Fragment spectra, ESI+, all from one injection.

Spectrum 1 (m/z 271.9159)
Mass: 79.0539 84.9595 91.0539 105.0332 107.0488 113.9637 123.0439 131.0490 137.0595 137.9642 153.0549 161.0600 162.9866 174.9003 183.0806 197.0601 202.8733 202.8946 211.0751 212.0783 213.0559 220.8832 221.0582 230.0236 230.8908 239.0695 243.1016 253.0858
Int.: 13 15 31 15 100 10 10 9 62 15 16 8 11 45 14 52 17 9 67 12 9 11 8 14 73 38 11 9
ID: Likely inorganic or metal-containing ion. This scan alone may not settle the call. Estimated probability 0.72. It comes off at 14.5 min.

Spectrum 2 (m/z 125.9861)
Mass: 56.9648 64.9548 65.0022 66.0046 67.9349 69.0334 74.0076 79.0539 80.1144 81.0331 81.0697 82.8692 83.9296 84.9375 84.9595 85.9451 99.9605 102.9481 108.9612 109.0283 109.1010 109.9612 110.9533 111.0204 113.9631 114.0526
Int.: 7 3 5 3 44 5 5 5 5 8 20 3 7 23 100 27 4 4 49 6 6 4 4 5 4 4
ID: Likely inorganic or metal-containing ion. This scan alone may not settle the call. Estimated probability 0.64. It comes off at 14.5 min.

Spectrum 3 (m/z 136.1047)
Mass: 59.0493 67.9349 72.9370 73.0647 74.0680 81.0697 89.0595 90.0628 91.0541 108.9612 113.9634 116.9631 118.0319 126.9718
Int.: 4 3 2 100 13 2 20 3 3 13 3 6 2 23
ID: [M+H]+ of C6H14O3; best candidate, uncertain: 2-(2-Ethoxyethoxy)ethanol, CCOCCOCCO. What was isolated is the M+1 isotope of that ion. Estimated probability 0.62. It comes off at 14.6 min.

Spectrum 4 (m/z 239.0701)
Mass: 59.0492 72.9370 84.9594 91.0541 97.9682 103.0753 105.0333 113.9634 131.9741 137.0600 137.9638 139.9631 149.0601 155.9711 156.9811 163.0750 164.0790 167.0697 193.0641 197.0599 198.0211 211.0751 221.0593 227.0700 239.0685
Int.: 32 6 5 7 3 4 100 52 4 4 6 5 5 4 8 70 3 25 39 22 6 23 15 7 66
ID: Ion C15H11O3+, likely [M+H]+ of C15H10O3; structure open. Estimated probability 0.88. It comes off at 14.6 min.
Structure candidates for C15H10O3 [M+H]+, most likely first: 2-(Hydroxymethyl)anthraquinone, O=C1c2ccccc2C(=O)c2cc(CO)ccc21: 41%; none of these: 59%

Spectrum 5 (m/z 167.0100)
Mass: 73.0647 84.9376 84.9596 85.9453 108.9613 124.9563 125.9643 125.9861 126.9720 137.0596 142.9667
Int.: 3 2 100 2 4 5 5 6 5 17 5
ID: Likely inorganic or metal-containing ion. Estimated probability 0.80. It comes off at 14.7 min.

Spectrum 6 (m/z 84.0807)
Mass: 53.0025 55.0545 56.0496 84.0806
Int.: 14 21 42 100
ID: Ion formula probably C5H10N+. Estimated probability 0.88. It comes off at 14.7 min.
Structure candidates for C5H9N [M+H]+, most likely first: 2-methyl-1-azabicyclo[1.1.1]pentane, CC1C2CN1C2: 9%; 1,2,3,6-Tetrahydropyridine, C1=CCNCC1: 7%; 2-Methylbutyronitrile, CCC(C)C#N: 5%; none of these: 79%

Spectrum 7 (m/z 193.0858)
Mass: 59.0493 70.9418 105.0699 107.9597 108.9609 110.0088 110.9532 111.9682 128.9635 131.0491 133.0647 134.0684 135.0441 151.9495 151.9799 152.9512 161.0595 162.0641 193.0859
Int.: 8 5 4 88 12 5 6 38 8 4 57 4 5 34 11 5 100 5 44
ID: Ion formula probably C11H13O3+. This scan alone may not settle the call. It comes off at 14.8 min.

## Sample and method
Organisms in the study include: Bacteria, Fungi
Instrument: Q Exactive Plus
Preparation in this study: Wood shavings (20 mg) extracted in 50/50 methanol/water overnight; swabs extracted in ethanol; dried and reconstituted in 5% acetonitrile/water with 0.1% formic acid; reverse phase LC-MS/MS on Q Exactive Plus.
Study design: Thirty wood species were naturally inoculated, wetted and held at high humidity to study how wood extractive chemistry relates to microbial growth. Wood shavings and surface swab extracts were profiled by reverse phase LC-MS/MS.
Method: reverse phase LC-MS/MS, Q Exactive Plus
Material: wood shavings extract
Extract: 50% methanol soak
Title: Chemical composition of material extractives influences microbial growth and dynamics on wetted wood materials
